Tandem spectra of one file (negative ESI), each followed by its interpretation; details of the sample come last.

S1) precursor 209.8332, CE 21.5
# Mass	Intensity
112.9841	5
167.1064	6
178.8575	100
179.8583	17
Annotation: Reads as inorganic or metal-containing ion. The spectrum may be mixed. It comes off at 2205 s.

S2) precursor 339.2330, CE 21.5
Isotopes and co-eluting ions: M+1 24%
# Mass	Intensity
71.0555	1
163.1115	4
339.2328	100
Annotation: The ion is C23H31O2-. A better scan would help confirm this. It comes off at 1916 s.

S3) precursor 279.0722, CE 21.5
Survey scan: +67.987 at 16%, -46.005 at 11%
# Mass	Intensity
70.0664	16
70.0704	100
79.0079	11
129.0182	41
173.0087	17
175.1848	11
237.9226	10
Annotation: Best ion formula, uncertain: C10H15O9-. Much of the strong signal is not assigned to this ion. It comes off at 1778 s.

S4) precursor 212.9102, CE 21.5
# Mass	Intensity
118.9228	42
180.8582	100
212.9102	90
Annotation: Reads as inorganic or metal-containing ion. The spectrum may be mixed. It comes off at 1957 s.

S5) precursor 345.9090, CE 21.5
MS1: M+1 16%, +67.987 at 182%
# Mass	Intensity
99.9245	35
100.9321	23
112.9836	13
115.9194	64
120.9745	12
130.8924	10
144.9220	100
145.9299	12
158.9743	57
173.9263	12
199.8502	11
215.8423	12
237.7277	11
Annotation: Reads as inorganic or metal-containing ion. It comes off at 2063 s.

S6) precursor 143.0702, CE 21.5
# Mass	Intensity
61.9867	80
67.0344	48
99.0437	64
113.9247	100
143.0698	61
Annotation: Reads as inorganic or metal-containing ion. A better scan would help confirm this. The spectrum may be mixed. It comes off at 1711 s.

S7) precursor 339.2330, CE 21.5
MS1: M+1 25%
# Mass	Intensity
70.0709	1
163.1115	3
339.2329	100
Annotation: The ion is C23H31O2-. It comes off at 1724 s.

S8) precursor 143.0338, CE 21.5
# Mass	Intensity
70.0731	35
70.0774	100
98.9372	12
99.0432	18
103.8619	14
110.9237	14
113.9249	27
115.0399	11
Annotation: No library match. No formula scored well. The spectrum may be mixed. It comes off at 2011 s.

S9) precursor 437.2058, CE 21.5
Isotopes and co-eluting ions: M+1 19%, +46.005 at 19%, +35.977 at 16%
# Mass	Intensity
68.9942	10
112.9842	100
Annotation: Best ion formula, uncertain: C23H30N2NaO5-. Another ion of the same compound would help confirm this. It comes off at 1879 s.

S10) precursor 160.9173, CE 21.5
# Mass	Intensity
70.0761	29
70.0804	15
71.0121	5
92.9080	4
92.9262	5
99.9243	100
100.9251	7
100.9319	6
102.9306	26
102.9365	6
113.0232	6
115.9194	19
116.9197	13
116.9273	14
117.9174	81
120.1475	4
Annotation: Reads as inorganic or metal-containing ion. The spectrum may be mixed. It comes off at 2107 s.

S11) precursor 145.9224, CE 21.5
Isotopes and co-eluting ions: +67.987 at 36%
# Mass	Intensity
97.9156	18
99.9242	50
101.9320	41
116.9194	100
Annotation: Reads as inorganic or metal-containing ion. It comes off at 2044 s.

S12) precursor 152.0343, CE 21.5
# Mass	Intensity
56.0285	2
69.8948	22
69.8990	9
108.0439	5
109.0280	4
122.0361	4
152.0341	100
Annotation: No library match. No formula scored well. Losses from the precursor: HNCO to 109.0280, CO2 to 108.0439. It comes off at 1896 s.

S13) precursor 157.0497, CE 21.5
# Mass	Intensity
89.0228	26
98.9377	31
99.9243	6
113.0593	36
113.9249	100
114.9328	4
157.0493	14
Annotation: Reads as inorganic or metal-containing ion. A better scan would help confirm this. The spectrum may be mixed. It comes off at 1935 s.

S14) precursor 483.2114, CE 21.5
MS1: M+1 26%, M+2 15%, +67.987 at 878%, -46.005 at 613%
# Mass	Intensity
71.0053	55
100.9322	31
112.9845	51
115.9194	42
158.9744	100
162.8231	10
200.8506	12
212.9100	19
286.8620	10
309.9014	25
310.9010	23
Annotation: Best ion formula, uncertain: C24H32N2NaO7-. Another ion of the same compound would help confirm this. Much of the strong signal is not assigned to this ion. It comes off at 1971 s.

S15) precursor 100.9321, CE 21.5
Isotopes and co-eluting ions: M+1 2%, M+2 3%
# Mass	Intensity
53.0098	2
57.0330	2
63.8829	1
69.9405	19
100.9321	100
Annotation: Reads as inorganic or metal-containing ion. It comes off at 2063 s.

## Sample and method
Organism: Solanum lycopersicum
Mass spectrometer: Thermo Q Exactive Plus Orbitrap
Preparation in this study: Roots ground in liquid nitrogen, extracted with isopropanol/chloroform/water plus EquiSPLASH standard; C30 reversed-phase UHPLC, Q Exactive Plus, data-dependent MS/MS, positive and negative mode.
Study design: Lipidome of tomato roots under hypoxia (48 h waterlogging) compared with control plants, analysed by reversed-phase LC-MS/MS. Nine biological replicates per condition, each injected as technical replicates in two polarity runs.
Method: C30 reversed phase, negative mode
Treatment: hypoxia (48 h waterlogging)
Extract: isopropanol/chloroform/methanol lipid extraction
Material: roots
Strain: Moneymaker
Project: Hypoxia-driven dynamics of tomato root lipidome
